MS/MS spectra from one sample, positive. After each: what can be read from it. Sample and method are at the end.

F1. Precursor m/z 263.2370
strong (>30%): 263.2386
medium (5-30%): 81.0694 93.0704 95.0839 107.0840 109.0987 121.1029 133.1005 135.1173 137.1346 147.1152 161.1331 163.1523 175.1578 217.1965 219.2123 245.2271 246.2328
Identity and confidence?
The ion is C18H31O+. May be an in-source fragment. tR 10.0 min.

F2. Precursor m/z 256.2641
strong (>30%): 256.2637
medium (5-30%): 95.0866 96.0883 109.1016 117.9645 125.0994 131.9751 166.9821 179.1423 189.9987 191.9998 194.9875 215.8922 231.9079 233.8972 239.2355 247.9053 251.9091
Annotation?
Best ion formula, uncertain: C16H34NO+. tR 9.6 min.

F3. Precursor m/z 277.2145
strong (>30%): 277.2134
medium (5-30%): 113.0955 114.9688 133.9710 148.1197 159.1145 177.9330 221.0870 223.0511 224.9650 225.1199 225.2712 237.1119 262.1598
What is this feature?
The ion is C16H30NaO2+. Another ion of the same compound would help confirm this. tR 9.7 min.

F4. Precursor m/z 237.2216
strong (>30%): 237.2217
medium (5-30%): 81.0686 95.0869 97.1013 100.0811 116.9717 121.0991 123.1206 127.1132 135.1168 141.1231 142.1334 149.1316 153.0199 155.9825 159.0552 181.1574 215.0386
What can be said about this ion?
The ion is C16H29O+. tR 9.7 min.

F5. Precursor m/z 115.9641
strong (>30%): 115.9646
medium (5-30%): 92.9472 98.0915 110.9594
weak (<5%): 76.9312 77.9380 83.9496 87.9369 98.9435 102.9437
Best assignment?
Likely inorganic or metal-containing ion. A better scan would help confirm this. (p = 0.78). tR 9.9 min.

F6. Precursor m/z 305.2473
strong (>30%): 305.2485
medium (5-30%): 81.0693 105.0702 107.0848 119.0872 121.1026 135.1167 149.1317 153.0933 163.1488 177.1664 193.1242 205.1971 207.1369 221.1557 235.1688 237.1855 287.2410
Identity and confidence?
The ion is C20H33O2+. tR 9.9 min.

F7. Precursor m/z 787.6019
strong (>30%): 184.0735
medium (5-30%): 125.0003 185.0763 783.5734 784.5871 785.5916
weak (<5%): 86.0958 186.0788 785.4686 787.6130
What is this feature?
Best ion formula, uncertain: C44H85NO8P+. Likely class: Glycerophospholipids. What was isolated is the M+1 isotope of that ion. (p = 0.90). tR 10.1 min.

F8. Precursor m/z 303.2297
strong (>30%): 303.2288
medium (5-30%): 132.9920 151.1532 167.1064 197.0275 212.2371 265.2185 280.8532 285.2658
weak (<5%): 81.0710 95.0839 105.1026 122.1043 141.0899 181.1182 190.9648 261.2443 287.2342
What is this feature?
Best ion formula, uncertain: C18H32NaO2+. A better scan would help confirm this. tR 10.0 min.

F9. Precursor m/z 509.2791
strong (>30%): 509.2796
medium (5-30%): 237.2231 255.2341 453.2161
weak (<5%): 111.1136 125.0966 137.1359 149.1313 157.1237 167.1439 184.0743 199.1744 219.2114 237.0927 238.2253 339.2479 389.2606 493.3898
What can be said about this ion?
Best ion formula, uncertain: C29H43NaO4P+. Another ion of the same compound would help confirm this. tR 9.7 min.

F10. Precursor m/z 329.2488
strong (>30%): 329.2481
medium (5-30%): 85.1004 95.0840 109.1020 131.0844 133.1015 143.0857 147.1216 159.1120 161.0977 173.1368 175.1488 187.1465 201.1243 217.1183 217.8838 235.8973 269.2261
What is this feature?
Best ion formula, uncertain: C22H33O2+. tR 9.8 min.

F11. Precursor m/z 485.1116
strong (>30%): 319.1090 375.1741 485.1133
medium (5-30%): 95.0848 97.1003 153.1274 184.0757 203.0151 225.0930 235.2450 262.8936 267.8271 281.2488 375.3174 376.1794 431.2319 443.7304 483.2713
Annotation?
Best ion formula, uncertain: C23H21F3N2NaO3S+. Another ion of the same compound would help confirm this. tR 9.6 min.

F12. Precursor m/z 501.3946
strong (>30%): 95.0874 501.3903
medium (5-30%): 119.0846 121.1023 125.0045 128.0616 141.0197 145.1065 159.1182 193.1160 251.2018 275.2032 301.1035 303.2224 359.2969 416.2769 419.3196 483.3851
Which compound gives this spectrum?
Losses from the precursor: H2O to 483.3851. tR 9.6 min.

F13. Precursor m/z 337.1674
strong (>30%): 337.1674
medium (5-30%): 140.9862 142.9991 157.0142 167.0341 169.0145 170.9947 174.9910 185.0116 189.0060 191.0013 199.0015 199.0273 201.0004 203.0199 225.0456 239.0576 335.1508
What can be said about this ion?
Likely metal adduct ion. (p = 0.88). tR 10.0 min.

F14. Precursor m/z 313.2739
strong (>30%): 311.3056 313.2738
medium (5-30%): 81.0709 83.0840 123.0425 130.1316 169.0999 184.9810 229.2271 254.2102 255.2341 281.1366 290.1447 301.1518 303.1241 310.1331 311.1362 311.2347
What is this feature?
Best ion formula, uncertain: C19H37O3+. A better scan would help confirm this. Some main peaks are unassigned, so the spectrum may be mixed. tR 9.8 min.

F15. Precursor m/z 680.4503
strong (>30%): 184.0741 [C5H15NO4P+]
medium (5-30%): 86.0951 125.0022 185.0761 199.1670 202.2132 255.1225 [C13H19O5+] 308.3567 372.7905 375.0282 375.2621 391.1510 410.2828 576.2482 677.4652 678.4209 678.4716 680.4465 [precursor]
Identity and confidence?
Ion C34H67NO10P+, likely [M+H]+ of C34H66NO10P; structure open. Likely class: Glycerophospholipids. (p = 0.83). tR 9.6 min.

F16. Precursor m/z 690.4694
strong (>30%): 184.0729 [C5H15NO4P+] 690.4768 [precursor]
medium (5-30%): 124.9988 185.0724
weak (<5%): 86.0978 139.0811 180.9618 341.1420 346.9374 357.7688 368.0157 504.3703 524.4181 550.2108 604.2159 622.6008 641.6406 648.0449
Identity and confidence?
The ion is C36H69NO9P+. Likely class: Glycerophospholipids. A better scan would help confirm this. (p = 0.94). tR 9.9 min.

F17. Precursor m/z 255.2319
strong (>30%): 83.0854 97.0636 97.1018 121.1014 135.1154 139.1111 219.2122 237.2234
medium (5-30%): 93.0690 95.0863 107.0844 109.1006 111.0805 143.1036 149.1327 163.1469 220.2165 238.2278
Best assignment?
The ion is C16H31O2+. tR 9.7 min.

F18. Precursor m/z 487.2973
strong (>30%): 263.0469 [C13H12O4P+] 319.1104 [C17H20O4P+ loss of C12H24] 375.1722 [C21H28O4P+ loss of C8H16] 431.2367 487.3005 [precursor]
medium (5-30%): 153.1288 171.1402 264.0497 299.2594 320.1132 376.1756 377.1779 432.2400
weak (<5%): 251.2041 281.2493 393.1797 433.2343 449.2548
Identity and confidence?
Ion C29H44O4P+, likely [M+H]+ of C29H43O4P; structure open. A better scan would help confirm this. (p = 0.79). tR 9.7 min.
Chance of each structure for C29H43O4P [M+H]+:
CC(C)(C)c1cc2c(c(C(C)(C)C)c1)OP(=O)(O)Oc1c(cc(C(C)(C)C)cc1C(C)(C)C)C2 (30%)
CC(C)(C)c1ccc2c(C(C)(C)C)c1Cc1c(C(C)(C)C)ccc(c1C(C)(C)C)OP(=O)(O)O2 (4%)
COP1(=O)Oc2c(cc(C(C)(C)C)cc2C(C)(C)C)-c2cc(C(C)(C)C)cc(C(C)(C)C)c2O1 (3%)
not listed (63%)

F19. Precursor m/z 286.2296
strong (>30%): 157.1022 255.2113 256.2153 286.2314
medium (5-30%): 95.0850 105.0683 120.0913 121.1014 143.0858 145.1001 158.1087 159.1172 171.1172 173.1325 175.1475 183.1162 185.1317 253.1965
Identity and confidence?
Small ions: 173.1325 C13H17+, 171.1172 C13H15+, 159.1172 C12H15+, 143.0858 C11H11+, 121.1014 C9H13+, 95.0850 C7H11+. tR 9.8 min.

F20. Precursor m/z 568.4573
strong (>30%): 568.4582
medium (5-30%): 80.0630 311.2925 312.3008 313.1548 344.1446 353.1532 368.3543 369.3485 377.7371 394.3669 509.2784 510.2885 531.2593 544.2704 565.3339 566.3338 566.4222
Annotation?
Best ion formula, uncertain: C33H62NO6+. A better scan would help confirm this. tR 9.7 min.

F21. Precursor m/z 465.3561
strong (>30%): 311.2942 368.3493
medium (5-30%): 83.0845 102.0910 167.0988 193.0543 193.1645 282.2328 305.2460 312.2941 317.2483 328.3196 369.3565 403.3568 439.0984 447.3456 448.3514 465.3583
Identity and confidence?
The ion is C28H49O5+. A better scan would help confirm this. tR 9.5 min.

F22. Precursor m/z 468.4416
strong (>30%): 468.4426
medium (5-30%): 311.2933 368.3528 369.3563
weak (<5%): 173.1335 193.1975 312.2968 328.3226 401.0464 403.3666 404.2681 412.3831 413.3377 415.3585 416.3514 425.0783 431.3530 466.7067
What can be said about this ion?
Best ion formula, uncertain: C29H58NO3+. tR 9.5 min.

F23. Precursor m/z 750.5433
strong (>30%): 184.0723 [C9H12O4+•]
medium (5-30%): 80.0221 95.0480 109.1023 121.1020 [C9H13+] 133.0992 158.0385 200.9061 247.2478 308.0669 330.2689 361.2820 390.3036 571.2358 609.5324 692.4854 747.5997 750.5511 [precursor]
Best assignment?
Best ion formula, uncertain: C43H77NO7P+. Likely class: Glycerophospholipids. (p = 0.80). tR 9.6 min.

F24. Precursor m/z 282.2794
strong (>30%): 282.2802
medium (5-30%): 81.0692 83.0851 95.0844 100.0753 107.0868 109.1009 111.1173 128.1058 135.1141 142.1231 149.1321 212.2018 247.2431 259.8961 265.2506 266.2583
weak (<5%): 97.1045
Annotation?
The ion is C18H36NO+. tR 9.9 min.

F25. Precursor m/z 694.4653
strong (>30%): 184.0744 [C5H15NO4P+] 694.4639 [precursor]
medium (5-30%): 124.9985 136.0757 [C8H10NO+] 147.0166 169.0041 [C7H6O3P+] 172.9919 184.2257 267.1559 287.8421 340.1870 362.1651 377.1968 [C21H29O6+] 403.1785 440.6815 448.2641 492.7092 692.3848
Annotation?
Ion C35H69NO10P+, likely [M+H]+ of C35H68NO10P; structure open. (p = 0.77). tR 9.5 min.
Chance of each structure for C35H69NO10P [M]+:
CCCCCCCCCCCC(=O)OC1C(COP(=O)(O)OCC[N+](C)(C)C)OC(OC)C1OC(=O)CCCCCCCCCCC (14%)
not listed (86%)

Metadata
Sample origin: Homo sapiens
Acquired on: maXis 4G
Preparation in this study: Plasma extracted with the blood plasma SOP; analysed by untargeted LC-MS/MS on a maXis 4G QTOF.
Material: blood plasma
Clinical group: healthy
Study: Nobel twin study blood plasma
Repository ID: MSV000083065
